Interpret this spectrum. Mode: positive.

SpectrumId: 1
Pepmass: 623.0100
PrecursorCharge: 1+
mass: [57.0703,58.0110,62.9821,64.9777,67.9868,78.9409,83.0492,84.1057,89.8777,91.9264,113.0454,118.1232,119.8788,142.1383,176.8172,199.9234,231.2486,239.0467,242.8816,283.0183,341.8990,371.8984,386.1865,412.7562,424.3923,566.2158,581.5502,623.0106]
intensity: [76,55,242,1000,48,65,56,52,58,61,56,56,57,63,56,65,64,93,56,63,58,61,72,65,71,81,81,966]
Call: Small ions: 118.1232 C6H16NO+, 83.0492 C5H7O+, 57.0703 C4H9+. Eluted at 324 s.

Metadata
Organism: Methylobacter tundripaludum
Mass spectrometer: Q-Exactive
Preparation in this study: Q-Exactive LC-MS/MS with collision energy 15 or stepped; HPLC fractions of extract re-analysed.
Data set: Methylobacter Natural Product Discovery
